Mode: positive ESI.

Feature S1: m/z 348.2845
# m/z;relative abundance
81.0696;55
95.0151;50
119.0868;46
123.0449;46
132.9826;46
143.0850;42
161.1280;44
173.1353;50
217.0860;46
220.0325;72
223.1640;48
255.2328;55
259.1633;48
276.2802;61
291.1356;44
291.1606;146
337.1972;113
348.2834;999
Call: Composition C20H39NNaO2+; not identified further. This ion alone may not settle the call. tR 9.0 min.

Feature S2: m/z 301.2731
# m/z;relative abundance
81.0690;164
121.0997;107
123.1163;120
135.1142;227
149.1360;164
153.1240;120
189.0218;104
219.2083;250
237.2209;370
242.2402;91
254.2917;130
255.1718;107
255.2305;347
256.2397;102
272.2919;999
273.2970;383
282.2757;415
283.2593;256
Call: Tentative composition C18H37O3+. tR 9.0 min.

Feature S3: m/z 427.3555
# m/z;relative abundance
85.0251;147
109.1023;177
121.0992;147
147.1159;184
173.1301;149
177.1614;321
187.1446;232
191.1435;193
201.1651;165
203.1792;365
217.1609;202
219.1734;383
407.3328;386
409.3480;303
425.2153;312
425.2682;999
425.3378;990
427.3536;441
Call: Composition C29H47O2+; not identified further. This scan alone may not settle the call. tR 8.7 min.

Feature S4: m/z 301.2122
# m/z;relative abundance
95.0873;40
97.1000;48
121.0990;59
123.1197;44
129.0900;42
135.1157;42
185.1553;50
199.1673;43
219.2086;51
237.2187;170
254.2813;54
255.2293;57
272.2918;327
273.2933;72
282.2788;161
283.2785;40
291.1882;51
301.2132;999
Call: Tentative composition C18H30NaO2+. This scan alone may not settle the call. tR 9.0 min.

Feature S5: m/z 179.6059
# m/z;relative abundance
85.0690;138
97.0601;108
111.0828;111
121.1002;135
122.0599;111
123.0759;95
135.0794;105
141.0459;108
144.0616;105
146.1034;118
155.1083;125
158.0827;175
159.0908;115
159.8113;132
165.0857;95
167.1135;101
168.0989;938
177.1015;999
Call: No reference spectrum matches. No confident formula. tR 9.0 min.

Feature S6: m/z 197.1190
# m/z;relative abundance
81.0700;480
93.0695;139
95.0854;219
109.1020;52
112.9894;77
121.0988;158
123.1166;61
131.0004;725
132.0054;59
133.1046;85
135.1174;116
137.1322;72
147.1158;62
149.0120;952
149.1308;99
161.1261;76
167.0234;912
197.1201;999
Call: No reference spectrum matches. No confident formula. By mass alone: 123.1166 C9H15+, 95.0854 C7H11+, 81.0700 C6H9+. tR 8.8 min.

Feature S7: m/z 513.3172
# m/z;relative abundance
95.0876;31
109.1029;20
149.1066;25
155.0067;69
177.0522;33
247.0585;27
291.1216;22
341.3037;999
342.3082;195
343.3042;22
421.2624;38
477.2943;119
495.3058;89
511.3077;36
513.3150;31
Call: A weak lead: LPG 18:0, C24H49O9P, [M+H]+. This scan alone may not settle the call. (p = 0.69). tR 8.7 min.

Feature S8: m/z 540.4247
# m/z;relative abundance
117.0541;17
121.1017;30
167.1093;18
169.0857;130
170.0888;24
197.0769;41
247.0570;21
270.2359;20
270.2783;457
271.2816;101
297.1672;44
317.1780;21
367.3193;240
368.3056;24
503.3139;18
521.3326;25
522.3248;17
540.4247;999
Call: Peaks explained: 367.3193 C23H43O3+, 297.1672 C16H25O5+, 270.2783 C17H36NO+, 169.0857 C9H13O3+. Tentative composition C31H58NO6+. (p = 0.78). tR 9.0 min.

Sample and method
Organism: Mus musculus
Mass spectrometer: maXis
Study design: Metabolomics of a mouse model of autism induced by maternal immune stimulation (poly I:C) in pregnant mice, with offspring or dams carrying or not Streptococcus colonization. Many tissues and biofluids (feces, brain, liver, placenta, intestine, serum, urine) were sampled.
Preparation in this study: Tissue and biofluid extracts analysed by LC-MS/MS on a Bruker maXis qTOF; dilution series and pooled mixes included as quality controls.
This injection: material: feces
Title: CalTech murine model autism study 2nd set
